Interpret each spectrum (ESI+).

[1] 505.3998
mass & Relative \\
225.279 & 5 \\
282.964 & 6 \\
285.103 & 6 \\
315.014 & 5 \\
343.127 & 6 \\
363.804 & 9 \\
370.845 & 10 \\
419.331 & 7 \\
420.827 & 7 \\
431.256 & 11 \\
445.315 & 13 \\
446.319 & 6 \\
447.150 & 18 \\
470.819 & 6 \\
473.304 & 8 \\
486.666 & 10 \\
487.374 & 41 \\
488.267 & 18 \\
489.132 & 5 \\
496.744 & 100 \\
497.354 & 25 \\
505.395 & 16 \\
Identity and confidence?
Ion formula probably C30H53N2O4+. A better scan would help confirm this. Much of the strong signal is not assigned to this ion. RT = 15.2 min

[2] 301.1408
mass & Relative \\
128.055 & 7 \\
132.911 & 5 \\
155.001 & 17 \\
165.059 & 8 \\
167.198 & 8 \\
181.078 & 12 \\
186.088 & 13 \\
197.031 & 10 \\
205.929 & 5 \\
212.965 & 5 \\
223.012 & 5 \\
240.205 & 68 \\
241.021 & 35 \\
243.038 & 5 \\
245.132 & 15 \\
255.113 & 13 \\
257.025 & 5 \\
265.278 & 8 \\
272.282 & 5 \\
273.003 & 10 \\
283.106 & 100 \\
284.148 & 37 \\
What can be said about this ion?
Ion formula probably C16H22NaO4+. A better scan would help confirm this. Much of the strong signal is not assigned to this ion. RT = 14.7 min

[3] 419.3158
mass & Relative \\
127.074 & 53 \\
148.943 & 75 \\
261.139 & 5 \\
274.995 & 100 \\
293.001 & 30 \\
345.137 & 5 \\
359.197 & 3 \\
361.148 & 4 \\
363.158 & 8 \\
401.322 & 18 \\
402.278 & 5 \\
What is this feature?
Ion formula probably C26H43O4+. A better scan would help confirm this. Much of the strong signal is not assigned to this ion. RT = 14.5 min

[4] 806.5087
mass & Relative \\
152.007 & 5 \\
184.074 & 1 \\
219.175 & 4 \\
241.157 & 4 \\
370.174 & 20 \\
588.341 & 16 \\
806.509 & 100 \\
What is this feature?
Tentatively CC(C)Cc1cc(Cn2c(=O)n(Cc3cc(CC(C)C)c(O)c(C(C)(C)C)c3)c(=O)n(Cc3cc(CC(C)C)c(O)c(C(C)(C)C)c3)c2=O)cc(C(C)(C)C)c1O or a related isomer (C48H69N3O6, [M+Na]+). RT = 14.1 min.
Ranked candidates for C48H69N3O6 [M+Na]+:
- 0.30 Irganox 3114, CC(C)(C)c1cc(Cn2c(=O)n(Cc3cc(C(C)(C)C)c(O)c(C(C)(C)C)c3)c(=O)n(Cc3cc(C(C)(C)C)c(O)c(C(C)(C)C)c3)c2=O)cc(C(C)(C)C)c1O
- 0.03 CC(C)Cc1cc(Cn2c(=O)n(Cc3cc(CC(C)C)c(O)c(C(C)(C)C)c3)c(=O)n(Cc3cc(CC(C)C)c(O)c(C(C)(C)C)c3)c2=O)cc(C(C)(C)C)c1O
- 0.67 other
Peaks:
- 152.007: C3H3N3NaO3+
- 184.074: C10H11NNaO+
- 219.175: C15H23O+
- 241.157: C15H22NaO+
- 370.174: C18H25N3NaO4+
- 806.509: C48H69N3NaO6+ (precursor)

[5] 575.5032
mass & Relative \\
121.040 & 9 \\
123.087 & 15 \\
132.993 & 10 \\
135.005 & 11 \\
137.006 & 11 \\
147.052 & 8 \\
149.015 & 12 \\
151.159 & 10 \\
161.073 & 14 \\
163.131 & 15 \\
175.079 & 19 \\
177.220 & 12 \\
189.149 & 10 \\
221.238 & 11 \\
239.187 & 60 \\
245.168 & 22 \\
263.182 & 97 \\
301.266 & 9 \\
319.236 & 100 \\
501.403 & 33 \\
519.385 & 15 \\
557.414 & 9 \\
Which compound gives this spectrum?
Ion formula probably C37H67O4+. A better scan would help confirm this. Much of the strong signal is not assigned to this ion. RT = 15.0 min

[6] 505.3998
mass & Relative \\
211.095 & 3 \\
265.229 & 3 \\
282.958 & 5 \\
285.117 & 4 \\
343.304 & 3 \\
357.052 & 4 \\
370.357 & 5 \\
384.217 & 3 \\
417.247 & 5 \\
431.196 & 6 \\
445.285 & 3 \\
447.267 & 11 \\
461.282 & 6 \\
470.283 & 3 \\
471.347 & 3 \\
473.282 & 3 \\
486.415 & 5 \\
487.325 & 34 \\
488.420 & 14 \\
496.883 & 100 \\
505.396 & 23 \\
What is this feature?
Ion formula probably C30H53N2O4+. A better scan would help confirm this. Much of the strong signal is not assigned to this ion. RT = 16.2 min

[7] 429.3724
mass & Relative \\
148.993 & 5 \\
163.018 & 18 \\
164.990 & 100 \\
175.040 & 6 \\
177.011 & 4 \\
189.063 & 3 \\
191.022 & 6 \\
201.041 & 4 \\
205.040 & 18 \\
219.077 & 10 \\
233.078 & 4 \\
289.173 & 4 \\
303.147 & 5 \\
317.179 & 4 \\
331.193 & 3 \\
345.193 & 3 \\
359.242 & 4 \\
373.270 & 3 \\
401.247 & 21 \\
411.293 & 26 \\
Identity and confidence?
The ion is C29H49O2+. A better scan would help confirm this. Much of the strong signal is not assigned to this ion. RT = 15.7 min

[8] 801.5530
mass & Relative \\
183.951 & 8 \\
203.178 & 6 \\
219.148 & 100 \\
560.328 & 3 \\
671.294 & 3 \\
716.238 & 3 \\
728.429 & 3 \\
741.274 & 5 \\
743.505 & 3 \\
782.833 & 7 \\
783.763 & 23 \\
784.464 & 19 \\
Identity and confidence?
Ion formula probably C48H73N4O6+. This ion alone may not settle the call. RT = 14.3 min

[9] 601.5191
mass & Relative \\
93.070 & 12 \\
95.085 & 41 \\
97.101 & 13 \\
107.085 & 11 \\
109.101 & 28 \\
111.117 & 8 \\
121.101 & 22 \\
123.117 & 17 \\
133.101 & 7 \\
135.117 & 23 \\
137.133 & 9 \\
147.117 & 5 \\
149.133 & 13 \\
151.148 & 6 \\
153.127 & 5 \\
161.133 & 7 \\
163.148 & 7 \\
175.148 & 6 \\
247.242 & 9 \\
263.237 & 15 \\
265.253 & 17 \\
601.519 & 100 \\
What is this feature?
C39H69O4+; most likely C39H70O5 as [M+H-H2O]+. No structure assigned. RT = 15.2 min.
Peaks:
- 93.070: C7H9+
- 95.085: C7H11+
- 97.101: C7H13+
- 107.085: C8H11+
- 109.101: C8H13+
- 111.117: C8H15+
- 121.101: C9H13+
- 123.117: C9H15+
- 133.101: C10H13+
- 135.117: C10H15+
- 137.133: C10H17+
- 147.117: C11H15+
- 149.133: C11H17+
- 151.148: C11H19+
- 153.127: C10H17O+
- 161.133: C12H17+
- 163.148: C12H19+
- 175.148: C13H19+
- 247.242: C18H31+
- 263.237: C18H31O+
- 265.253: C18H33O+
- 601.519: C39H69O4+ (precursor)

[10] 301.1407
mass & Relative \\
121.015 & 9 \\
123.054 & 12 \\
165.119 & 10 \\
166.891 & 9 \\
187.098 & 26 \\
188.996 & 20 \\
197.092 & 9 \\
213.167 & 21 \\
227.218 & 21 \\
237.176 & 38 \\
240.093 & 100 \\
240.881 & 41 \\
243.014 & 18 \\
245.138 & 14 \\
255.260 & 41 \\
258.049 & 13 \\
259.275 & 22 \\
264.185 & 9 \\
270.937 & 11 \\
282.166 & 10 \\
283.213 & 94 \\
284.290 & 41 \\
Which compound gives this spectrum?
The ion is C16H22NaO4+. This ion alone may not settle the call. Much of the strong signal is not assigned to this ion. RT = 15.5 min

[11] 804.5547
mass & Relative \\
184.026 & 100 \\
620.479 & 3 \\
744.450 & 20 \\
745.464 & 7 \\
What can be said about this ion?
Ion formula probably C46H79NO8P+. A better scan would help confirm this. RT = 16.2 min

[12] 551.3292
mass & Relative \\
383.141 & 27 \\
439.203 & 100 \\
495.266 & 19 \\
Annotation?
[M+H]+ of C34H47O4P; best candidate, uncertain: bis(2,4-ditert-butylphenyl) phenyl phosphate, CC(C)(C)c1ccc(OP(=O)(Oc2ccccc2)Oc2ccc(C(C)(C)C)cc2C(C)(C)C)c(C(C)(C)C)c1. RT = 15.1 min.
Ranked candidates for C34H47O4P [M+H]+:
- 0.55 bis(2,4-ditert-butylphenyl) phenyl phosphate, CC(C)(C)c1ccc(OP(=O)(Oc2ccccc2)Oc2ccc(C(C)(C)C)cc2C(C)(C)C)c(C(C)(C)C)c1
- 0.45 other
Peaks:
- 383.141: C22H24O4P+ (loss of C12H24)
- 439.203: C26H32O4P+ (loss of C8H16)
- 495.266: C30H40O4P+ (loss of C4H8)

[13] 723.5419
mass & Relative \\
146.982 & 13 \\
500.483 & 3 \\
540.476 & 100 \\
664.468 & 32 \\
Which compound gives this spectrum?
Tentatively the lipid SM 34:2;O2 (C39H77N2O6P, [M+Na]+). RT = 16.3 min.
Peaks:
- 146.982: C2H5NaO4P+
- 664.468: C36H68NNaO6P+ (loss of C3H9N)

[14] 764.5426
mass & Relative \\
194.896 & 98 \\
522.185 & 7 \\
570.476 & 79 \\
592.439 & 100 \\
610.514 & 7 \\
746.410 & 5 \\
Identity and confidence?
Ion formula probably C40H79NO10P+. A better scan would help confirm this. RT = 15.9 min

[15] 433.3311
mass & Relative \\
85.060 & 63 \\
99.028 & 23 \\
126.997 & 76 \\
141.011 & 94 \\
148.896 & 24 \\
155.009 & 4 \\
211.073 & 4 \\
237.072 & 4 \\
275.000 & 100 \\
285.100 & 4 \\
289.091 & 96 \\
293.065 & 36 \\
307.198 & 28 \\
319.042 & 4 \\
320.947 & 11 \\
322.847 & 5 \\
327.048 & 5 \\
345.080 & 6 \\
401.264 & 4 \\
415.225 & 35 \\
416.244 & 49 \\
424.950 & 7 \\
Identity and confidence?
Ion formula probably C27H45O4+. A better scan would help confirm this. Much of the strong signal is not assigned to this ion. RT = 14.5 min

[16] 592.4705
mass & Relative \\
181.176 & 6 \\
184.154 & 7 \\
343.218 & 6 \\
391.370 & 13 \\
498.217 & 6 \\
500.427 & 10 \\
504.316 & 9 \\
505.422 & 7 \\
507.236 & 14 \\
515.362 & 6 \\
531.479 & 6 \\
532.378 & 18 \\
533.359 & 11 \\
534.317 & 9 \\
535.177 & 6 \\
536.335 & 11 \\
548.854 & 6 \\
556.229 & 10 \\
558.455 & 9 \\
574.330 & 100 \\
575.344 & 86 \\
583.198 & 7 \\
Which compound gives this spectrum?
The ion is C32H67NO6P+. A better scan would help confirm this. Much of the strong signal is not assigned to this ion. RT = 14.7 min

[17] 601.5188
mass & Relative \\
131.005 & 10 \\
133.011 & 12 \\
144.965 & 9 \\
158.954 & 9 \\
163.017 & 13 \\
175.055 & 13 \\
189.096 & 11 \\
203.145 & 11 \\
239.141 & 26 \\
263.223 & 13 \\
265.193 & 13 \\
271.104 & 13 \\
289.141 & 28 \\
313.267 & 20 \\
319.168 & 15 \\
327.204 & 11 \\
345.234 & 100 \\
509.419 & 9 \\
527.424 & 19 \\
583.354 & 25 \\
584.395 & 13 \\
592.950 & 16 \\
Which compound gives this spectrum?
The ion is C39H69O4+. A better scan would help confirm this. Much of the strong signal is not assigned to this ion. RT = 15.6 min

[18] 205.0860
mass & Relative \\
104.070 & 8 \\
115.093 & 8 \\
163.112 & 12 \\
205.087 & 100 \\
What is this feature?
Ion formula probably C12H13O3+. RT = 14.9 min

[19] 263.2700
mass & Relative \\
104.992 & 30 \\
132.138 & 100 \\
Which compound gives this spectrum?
Ion formula probably C14H35N2O2+. A better scan would help confirm this. RT = 14.6 min.
Peaks:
- 132.138: C7H18NO+ (loss of C7H17NO)

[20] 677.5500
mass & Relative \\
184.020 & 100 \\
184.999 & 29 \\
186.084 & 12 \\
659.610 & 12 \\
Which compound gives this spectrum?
Ion formula probably C37H76N2O6P+. The selected precursor is its M+2 isotope peak. RT = 16.1 min

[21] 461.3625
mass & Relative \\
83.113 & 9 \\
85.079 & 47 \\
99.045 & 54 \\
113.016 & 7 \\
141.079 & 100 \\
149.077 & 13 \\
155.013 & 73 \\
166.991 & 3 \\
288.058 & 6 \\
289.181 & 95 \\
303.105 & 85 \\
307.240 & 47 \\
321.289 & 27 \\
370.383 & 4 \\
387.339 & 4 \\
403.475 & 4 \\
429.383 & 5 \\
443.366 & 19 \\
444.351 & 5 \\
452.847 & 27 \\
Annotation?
Ion formula probably C29H49O4+. A better scan would help confirm this. Much of the strong signal is not assigned to this ion. RT = 16.3 min

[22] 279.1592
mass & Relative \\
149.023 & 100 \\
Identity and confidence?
Tentatively Dibutyl phthalate, CCCCOC(=O)c1ccccc1C(=O)OCCCC or a related isomer (C16H22O4, [M+H]+). RT = 14.7 min.
Ranked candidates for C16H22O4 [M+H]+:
- 0.52 Dibutyl phthalate, CCCCOC(=O)c1ccccc1C(=O)OCCCC
- 0.07 Diisobutyl phthalate, CC(C)COC(=O)c1ccccc1C(=O)OCC(C)C
- 0.05 MEHP, CCCCC(CC)COC(=O)c1ccccc1C(=O)O
- 0.36 other
Peaks:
- 149.023: C8H5O3+ (loss of C8H18O)

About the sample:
Organism: Homo sapiens
Instrument: LTQ Velos ETD
Method: LC-MS/MS lipidomics positive mode
Clinical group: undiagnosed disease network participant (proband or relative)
Material: blood plasma
Title: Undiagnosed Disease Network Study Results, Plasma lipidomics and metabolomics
